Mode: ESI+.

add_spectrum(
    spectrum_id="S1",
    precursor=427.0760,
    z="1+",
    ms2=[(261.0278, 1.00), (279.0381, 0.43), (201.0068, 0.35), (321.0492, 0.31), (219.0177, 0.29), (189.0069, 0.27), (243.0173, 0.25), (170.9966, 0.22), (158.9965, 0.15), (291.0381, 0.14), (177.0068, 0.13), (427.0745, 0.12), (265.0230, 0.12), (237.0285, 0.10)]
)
Likely metal adduct ion. Observed at 18 s.

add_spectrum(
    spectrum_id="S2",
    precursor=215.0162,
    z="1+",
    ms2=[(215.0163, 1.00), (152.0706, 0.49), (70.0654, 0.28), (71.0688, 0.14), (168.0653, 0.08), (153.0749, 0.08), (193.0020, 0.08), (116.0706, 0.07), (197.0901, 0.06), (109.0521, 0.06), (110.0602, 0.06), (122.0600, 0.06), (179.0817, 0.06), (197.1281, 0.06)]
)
No confident match or formula. Observed at 21 s.

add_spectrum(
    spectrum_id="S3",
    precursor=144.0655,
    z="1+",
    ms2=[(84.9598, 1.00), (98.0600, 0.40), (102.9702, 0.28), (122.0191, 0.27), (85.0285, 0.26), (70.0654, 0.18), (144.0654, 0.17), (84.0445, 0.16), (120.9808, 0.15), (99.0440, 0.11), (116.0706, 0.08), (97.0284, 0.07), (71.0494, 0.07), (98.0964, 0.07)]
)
C6H10NO3+; most likely C6H9NO3 as [M+H]+. No structure assigned. Some main peaks are unassigned, so the spectrum may be mixed. Observed at 28 s.

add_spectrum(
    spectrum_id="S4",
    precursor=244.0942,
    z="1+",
    ms2=[(142.0862, 1.00, "C7H12NO2+"), (226.1074, 0.57), (168.0653, 0.52), (70.0655, 0.50, "C4H8N+"), (125.0234, 0.43), (85.0285, 0.40, "C4H5O2+"), (244.0930, 0.35, "C9H19KNO4+ precursor"), (153.0541, 0.26), (140.0710, 0.26, "C7H10NO2+"), (207.0653, 0.21), (137.0596, 0.20, "C8H9O2+"), (179.0701, 0.18), (226.0713, 0.17), (111.0439, 0.17, "C6H7O2+")]
)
Likely Dexpanthenol, CC(C)(CO)C(O)C(=O)NCCCO (C9H19NO4, [M+K]+). This ion alone may not settle the call. Observed at 32 s.

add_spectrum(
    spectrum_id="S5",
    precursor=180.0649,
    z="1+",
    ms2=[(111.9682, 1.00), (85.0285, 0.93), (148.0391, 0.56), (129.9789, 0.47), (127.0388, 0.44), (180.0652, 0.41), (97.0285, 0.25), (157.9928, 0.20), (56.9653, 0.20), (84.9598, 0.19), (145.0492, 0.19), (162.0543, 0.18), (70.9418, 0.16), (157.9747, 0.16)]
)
Losses from the precursor: H2O to 162.0543, CH4O to 148.0391. By mass alone: 127.0388 C6H7O3+, 97.0285 C5H5O2+, 85.0285 C4H5O2+. Observed at 44 s.

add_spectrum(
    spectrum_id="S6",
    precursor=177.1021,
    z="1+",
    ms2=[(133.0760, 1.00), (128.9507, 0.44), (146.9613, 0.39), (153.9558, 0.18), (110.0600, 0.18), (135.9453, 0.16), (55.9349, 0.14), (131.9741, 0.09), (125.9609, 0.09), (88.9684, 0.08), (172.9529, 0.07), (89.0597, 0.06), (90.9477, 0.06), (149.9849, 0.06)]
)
C10H13N2O+; most likely C10H12N2O as [M+H]+. No structure assigned. Some main peaks are unassigned, so the spectrum may be mixed. Observed at 47 s.

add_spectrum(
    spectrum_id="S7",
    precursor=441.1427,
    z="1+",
    ms2=[(441.1438, 1.00, "C18H25N4O7S+ precursor"), (204.0437, 0.73), (70.0654, 0.40, "C4H8N+"), (108.0444, 0.36, "C6H6NO+"), (124.0872, 0.35, "C6H10N3+"), (94.0650, 0.23, "C6H8N+"), (124.0395, 0.09, "C6H6NO2+"), (270.0954, 0.08, "C16H16NOS+"), (127.0867, 0.07, "C6H11N2O+"), (85.0284, 0.07, "C4H5O2+"), (279.0895, 0.06, "C11H19O6S+"), (264.0028, 0.05), (155.0826, 0.05), (140.0678, 0.05)]
)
[M+H]+ of C18H24N4O7S; best candidate, uncertain: Cc1cc(C)nc(NS(=O)(=O)c2ccc(NC3OC(CO)C(O)C(O)C3O)cc2)n1. Likely class: Benzene and substituted derivatives. Observed at 51 s.
Chance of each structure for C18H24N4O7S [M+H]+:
Cc1cc(C)nc(NS(=O)(=O)c2ccc(NC3OC(CO)C(O)C(O)C3O)cc2)n1 68%
something else 32%

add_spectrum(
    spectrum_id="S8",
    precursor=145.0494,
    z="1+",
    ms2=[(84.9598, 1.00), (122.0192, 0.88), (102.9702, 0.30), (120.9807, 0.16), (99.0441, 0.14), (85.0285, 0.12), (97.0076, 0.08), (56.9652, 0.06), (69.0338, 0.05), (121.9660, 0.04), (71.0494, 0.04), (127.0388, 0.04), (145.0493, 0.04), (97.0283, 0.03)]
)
Best ion formula, uncertain: C6H9O4+. Some main peaks are unassigned, so the spectrum may be mixed. Observed at 53 s.

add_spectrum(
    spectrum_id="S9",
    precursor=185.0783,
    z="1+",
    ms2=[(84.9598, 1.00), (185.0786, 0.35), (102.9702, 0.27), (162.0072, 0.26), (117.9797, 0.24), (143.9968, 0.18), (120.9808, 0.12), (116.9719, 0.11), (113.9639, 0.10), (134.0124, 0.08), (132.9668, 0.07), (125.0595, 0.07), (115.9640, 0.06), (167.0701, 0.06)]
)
Likely inorganic or metal-containing ion. Observed at 59 s.

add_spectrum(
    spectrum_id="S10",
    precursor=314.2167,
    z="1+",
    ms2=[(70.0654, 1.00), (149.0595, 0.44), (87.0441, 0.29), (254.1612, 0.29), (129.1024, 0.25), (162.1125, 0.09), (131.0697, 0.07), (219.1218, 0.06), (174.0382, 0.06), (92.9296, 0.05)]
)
By mass alone: 129.1024 C6H13N2O+, 87.0441 C4H7O2+, 70.0654 C4H8N+. Observed at 62 s.

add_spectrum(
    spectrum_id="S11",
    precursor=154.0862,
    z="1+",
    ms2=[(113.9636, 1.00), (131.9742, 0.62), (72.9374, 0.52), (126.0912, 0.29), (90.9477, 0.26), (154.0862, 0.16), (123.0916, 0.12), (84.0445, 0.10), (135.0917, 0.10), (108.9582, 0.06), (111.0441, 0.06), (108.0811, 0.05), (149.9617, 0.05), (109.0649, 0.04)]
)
Best ion formula, uncertain: C8H12NO2+. Some main peaks are unassigned, so the spectrum may be mixed. Observed at 63 s.

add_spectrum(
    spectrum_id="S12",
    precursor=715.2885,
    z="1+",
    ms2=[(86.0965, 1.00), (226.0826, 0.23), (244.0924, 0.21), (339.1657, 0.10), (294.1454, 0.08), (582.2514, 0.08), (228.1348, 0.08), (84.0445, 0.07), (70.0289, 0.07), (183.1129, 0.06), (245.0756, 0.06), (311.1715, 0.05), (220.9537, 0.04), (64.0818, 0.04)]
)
By mass alone: 86.0965 C5H12N+, 84.0445 C4H6NO+, 70.0289 C3H4NO+. Observed at 83 s.

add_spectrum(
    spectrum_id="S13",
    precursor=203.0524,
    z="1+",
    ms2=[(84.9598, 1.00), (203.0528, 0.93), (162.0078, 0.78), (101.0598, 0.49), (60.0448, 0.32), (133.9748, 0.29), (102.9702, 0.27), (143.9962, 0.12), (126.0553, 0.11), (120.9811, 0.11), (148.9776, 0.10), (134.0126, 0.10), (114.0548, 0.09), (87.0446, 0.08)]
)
By mass alone: 126.0553 C6H8NO2+, 101.0598 C5H9O2+, 87.0446 C4H7O2+, 60.0448 C2H6NO+. Observed at 84 s.

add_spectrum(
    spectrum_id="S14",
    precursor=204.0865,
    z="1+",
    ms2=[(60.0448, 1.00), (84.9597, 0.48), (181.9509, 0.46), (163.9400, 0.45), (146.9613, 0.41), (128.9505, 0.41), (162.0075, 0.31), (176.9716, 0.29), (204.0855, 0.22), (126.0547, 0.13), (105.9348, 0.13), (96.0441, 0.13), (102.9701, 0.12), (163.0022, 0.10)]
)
Best ion formula, uncertain: C8H14NO5+. This ion alone may not settle the call. Some main peaks are unassigned, so the spectrum may be mixed. Observed at 96 s.

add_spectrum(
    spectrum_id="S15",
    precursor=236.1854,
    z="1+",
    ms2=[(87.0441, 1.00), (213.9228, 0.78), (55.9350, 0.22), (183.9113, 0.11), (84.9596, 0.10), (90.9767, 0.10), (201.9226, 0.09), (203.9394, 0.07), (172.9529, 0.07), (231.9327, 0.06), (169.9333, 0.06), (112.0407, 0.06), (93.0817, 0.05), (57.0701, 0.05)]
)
C11H26NO4+; most likely C11H22O4 as [M+NH4]+. No structure assigned. Some main peaks are unassigned, so the spectrum may be mixed. Observed at 102 s.

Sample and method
Organism or sample type: Homo sapiens
Acquired on: Q Exactive
Time: 12:00 h
Extract: 80% methanol
Material: saliva
Project: SEED - Saliva Dataset
Keywords: saliva, human, SEED
